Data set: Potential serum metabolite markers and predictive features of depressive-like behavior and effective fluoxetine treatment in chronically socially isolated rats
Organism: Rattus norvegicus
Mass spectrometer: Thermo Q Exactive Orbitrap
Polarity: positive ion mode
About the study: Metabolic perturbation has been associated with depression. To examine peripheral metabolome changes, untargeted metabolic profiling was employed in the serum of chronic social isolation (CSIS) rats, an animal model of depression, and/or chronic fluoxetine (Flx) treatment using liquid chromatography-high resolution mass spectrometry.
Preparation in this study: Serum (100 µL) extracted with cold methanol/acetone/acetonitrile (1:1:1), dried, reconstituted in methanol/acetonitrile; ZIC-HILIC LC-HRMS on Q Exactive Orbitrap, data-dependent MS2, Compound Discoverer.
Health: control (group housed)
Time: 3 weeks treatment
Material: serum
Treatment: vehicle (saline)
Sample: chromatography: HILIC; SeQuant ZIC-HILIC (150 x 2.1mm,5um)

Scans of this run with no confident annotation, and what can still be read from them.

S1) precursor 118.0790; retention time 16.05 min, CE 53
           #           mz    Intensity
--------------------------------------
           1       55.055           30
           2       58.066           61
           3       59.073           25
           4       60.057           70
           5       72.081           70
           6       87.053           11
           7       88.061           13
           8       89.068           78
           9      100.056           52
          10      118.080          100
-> No confident match or formula. The spectrum may be mixed.

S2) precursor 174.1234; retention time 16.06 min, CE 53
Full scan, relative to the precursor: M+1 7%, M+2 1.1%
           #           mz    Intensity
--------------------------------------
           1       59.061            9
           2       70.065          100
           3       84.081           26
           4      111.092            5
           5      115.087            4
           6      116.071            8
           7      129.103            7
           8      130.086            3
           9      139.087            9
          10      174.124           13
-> [M+H]+ of C7H15N3O2; best candidate, uncertain: NIO, CC(=N)NCCCC(N)C(=O)O. Class: Carboxylic acids and derivatives. Estimated probability 0.60.
Possible structures for C7H15N3O2 [M+H]+ (probability): NIO, CC(=N)NCCCC(N)C(=O)O, p=0.60 | 5-amino-2-(2-aminoethylideneamino)pentanoic acid, NCC=NC(CCCN)C(=O)O, p=0.03 | other, p=0.37
Fragment ions: m/z 59.061 C2H7N2+ | m/z 70.065 C4H8N+ | m/z 84.081 C5H10N+ loss of C2H6N2O2 | m/z 111.092 C6H11N2+ loss of CH5NO2 | m/z 115.087 C5H11N2O+ loss of C2H5NO | m/z 116.071 C5H10NO2+ loss of C2H6N2 | m/z 129.103 C6H13N2O+ loss of CH3NO | m/z 139.087 C7H11N2O+ loss of H2O + NH3 | m/z 174.124 C7H16N3O2+ precursor

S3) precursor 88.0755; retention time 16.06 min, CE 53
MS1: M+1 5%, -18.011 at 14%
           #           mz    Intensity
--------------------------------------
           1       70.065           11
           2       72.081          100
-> Ion C4H10NO+, likely [M+H]+ of C4H9NO; structure open.
